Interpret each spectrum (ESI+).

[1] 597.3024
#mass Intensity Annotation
95.089 37
98.985 42
109.101 31
137.134 33
155.009 155 C3H8O5P+
173.021 44
263.238 89
317.065 41 C16H13O7+
335.076 43
337.273 1000 C21H37O3+
338.276 259
339.285 62
-> Tentatively the lipid LPI 18:2 (C27H49O12P, [M+H]+). This scan alone may not settle the call. RT = 6.5 min

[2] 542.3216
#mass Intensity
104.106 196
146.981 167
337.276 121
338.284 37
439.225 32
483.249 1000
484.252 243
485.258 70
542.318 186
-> Tentative composition C26H50NNaO7P+. This scan alone may not settle the call. RT = 6.8 min

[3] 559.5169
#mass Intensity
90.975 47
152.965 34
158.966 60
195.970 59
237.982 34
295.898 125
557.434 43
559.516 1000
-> Likely inorganic or metal-containing ion. RT = 11.9 min

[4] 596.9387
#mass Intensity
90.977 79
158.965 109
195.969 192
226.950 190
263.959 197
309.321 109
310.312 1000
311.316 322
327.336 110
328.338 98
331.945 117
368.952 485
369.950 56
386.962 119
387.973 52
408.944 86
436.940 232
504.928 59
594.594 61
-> Likely inorganic or metal-containing ion. RT = 11.9 min

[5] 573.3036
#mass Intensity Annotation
98.984 72 H4O4P+
155.009 153 C3H8O5P+
173.018 49
239.235 54 C16H31O+
313.274 1000 C19H37O3+
314.276 272
-> Likely the lipid LPI 16:0 (C25H49O12P, [M+H]+). RT = 6.7 min

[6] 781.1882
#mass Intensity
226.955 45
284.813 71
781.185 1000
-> Likely siloxane background ion. This scan alone may not settle the call. RT = 10.5 min

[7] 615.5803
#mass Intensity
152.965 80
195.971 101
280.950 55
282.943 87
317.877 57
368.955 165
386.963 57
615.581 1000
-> Likely inorganic or metal-containing ion. This scan alone may not settle the call. RT = 11.9 min

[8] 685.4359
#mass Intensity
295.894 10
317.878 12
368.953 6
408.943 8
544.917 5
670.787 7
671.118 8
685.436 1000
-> Tentative composition C42H63NaO4P+. This ion alone may not settle the call. RT = 11.8 min

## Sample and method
Source given for the study: food metagenome
Mass spectrometer: maXis
Study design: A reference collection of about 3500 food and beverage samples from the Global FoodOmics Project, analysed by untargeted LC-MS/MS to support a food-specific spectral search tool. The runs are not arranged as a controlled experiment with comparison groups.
Extract: ethanol
Method: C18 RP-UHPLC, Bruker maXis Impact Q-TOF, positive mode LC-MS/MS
Material: food and beverage
Study: Global Foodomics dataset 3500
Tags: food
MassIVE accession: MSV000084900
